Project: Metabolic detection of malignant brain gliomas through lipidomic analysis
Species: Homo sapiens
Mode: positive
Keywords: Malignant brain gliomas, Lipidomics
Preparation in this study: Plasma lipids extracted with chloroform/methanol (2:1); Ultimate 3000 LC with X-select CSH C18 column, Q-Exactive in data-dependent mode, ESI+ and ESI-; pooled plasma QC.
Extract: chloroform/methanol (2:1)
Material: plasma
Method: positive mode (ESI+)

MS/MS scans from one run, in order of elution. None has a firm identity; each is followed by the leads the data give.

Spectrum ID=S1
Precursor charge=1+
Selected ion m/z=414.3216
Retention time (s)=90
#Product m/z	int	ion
57.0708	10	C4H9+
71.0863	45	C5H11+
85.1019	8	C6H13+
89.0604	45
91.0548	2
93.0705	9	C7H9+
95.0498	2
119.0860	8	C9H11+
121.0652	64	C8H9O+
122.0685	3
133.0863	17
147.0808	5	C10H11O+
165.0912	30	C10H13O2+
177.1127	4
183.1022	2
209.1176	6	C12H17O3+
247.2059	3
271.1543	100	C14H23O5+
272.1577	9
291.2323	3
397.2954	22	C23H41O5+ loss of NH3
398.2993	3
$$$$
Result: C23H44NO5+; most likely C23H40O5 as [M+NH4]+. No structure assigned.
Candidates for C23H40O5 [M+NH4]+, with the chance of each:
- CCCCCCC(C)(C)c1ccc(OCCOCCOCCOCCO)cc1 0.30
- other 0.70

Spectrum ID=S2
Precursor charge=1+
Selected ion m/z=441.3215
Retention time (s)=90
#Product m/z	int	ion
57.0708	18	C4H9+
59.0613	6
71.0863	57	C5H11+
85.1019	29	C6H13+
87.0450	6	C4H7O2+
88.1128	4
89.0604	100
91.0547	8	C7H7+
93.0705	18	C7H9+
101.0604	2
103.0548	3
119.0496	3
119.0859	3
121.0652	91	C8H9O+
122.0684	4
133.0862	50
135.0805	5	C9H11O+
147.0806	11	C10H11O+
149.0968	6	C10H13O+
165.0912	39	C10H13O2+
166.0946	3
177.1130	9
209.1175	16	C12H17O3+
227.1275	4
247.2059	15	C17H27O+
271.1540	10
291.2327	15	C19H31O2+
315.1807	67	C16H27O6+
316.1850	7
335.2574	3
397.2942	3
441.3213	9	precursor
$$$$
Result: Tentatively CCCCCCC(C)(C)c1ccc(OCCOCCOCCOCCOCCO)cc1 or a related isomer (C25H44O6, [M+H]+). Likely class: Benzene and substituted derivatives.
Candidates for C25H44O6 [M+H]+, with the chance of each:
- CCCCCCC(C)(C)c1ccc(OCCOCCOCCOCCOCCO)cc1 0.19
- CCCCCCCCCc1ccc(OCCOCCOCCOCCOCCO)cc1 0.13
- other 0.68

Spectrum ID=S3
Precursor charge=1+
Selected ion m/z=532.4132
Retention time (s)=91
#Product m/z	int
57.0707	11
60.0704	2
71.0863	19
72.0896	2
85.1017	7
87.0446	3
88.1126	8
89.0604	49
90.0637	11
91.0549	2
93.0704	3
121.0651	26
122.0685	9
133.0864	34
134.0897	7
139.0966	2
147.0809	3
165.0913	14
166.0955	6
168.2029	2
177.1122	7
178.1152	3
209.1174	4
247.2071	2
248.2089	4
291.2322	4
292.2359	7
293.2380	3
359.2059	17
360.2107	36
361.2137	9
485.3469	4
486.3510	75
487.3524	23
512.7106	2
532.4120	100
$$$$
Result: By mass alone: 133.0864 C6H13O3+, 121.0651 C8H9O+, 89.0604 C4H9O2+, 88.1126 C5H14N+, 85.1017 C6H13+, 71.0863 C5H11+. No confident formula. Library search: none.

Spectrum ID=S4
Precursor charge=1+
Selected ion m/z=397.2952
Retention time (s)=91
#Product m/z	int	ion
57.0708	20	C4H9+
59.0613	29
71.0863	52	C5H11+
85.1019	26	C6H13+
89.0604	58
91.0551	4	C7H7+
93.0706	15	C7H9+
95.0497	5	C6H7O+
103.0759	5	C5H11O2+
121.0652	100	C8H9O+
122.0683	2
133.0862	21
135.0807	3
147.0807	6	C10H11O+
165.0912	36	C10H13O2+
177.1122	5
183.1016	5	C10H15O3+
209.1174	10	C12H17O3+
227.1283	4	C12H19O4+
247.2052	7
271.1543	85	C14H23O5+
272.1572	5
291.2330	4	C19H31O2+
397.2955	4	precursor
$$$$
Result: Tentatively nonoxynol 4, CCCCCCCCCc1ccc(OCCOCCOCCOCCO)cc1 or a related isomer (C23H40O5, [M+H]+). Likely class: Phenol ethers.
Candidates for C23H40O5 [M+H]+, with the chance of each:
- CCCCCCC(C)(C)c1ccc(OCCOCCOCCOCCO)cc1 0.08
- nonoxynol 4, CCCCCCCCCc1ccc(OCCOCCOCCOCCO)cc1 0.07
- other 0.85

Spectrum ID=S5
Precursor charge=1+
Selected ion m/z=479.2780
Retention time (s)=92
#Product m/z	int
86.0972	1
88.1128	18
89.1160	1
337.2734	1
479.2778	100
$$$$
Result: The ion is C25H44KO6+. This ion alone may not settle the call.

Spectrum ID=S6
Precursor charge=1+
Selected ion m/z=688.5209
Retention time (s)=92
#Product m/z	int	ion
59.0613	77
87.0448	11	C4H7O2+
89.0604	100	C4H9O2+
102.1284	4
133.0861	51	C6H13O3+
177.1125	22	C8H17O4+
375.9988	2
503.3072	42	C22H47O12+
504.3085	4
688.5206	16	precursor
$$$$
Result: C34H74NO12+; most likely C34H70O12 as [M+NH4]+. No structure assigned. Likely class: Organooxygen compounds.
Candidates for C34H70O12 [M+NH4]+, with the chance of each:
- CCCCCCCCCCCCOCCOCCOCCOCCOCCOCCOCCOCCOCCOCCOCCO 0.36
- CCCCCCCCCCC(C)OCCOCCOCCOCCOCCOCCOCCOCCOCCOCCOCCO (in silico) 0.04
- other 0.60

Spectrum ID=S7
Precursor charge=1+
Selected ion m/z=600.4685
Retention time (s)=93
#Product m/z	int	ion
59.0612	9
87.0448	6	C4H7O2+
89.0604	100	C4H9O2+
107.0709	2
133.0862	52	C6H13O3+
177.1124	15	C8H17O4+
221.1386	3
327.2017	2
371.2290	2
415.2542	47	C18H39O10+
416.2556	5
600.4694	13	precursor
$$$$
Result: [M+NH4]+ of C30H62O10; probably Polidocanol, CCCCCCCCCCCCOCCOCCOCCOCCOCCOCCOCCOCCOCCO or a near isomer. Likely class: Organooxygen compounds.
Candidates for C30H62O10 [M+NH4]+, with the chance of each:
- Polidocanol, CCCCCCCCCCCCOCCOCCOCCOCCOCCOCCOCCOCCOCCO 0.72
- other 0.28

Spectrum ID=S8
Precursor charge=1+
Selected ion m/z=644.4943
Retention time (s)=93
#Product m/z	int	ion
59.0613	34
87.0448	5	C4H7O2+
89.0604	100	C4H9O2+
133.0863	49	C6H13O3+
177.1122	17	C8H17O4+
221.1387	4
371.2278	3
459.2807	44	C20H43O11+
460.2820	6
644.4963	16	precursor
$$$$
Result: C32H70NO11+; most likely C32H66O11 as [M+NH4]+. No structure assigned. Likely class: Organooxygen compounds.
Candidates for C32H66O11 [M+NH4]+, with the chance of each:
- CCCCCCCCCCCCOCCOCCOCCOCCOCCOCCOCCOCCOCCOCCO 0.37
- CC(C)CC(C)CC(CC(C)C)OCCOCCOCCOCCOCCOCCOCCOCCOCCOCCO 0.06
- CCCCCCCCCCC(C)OCCOCCOCCOCCOCCOCCOCCOCCOCCOCCO (in silico) 0.04
- other 0.53
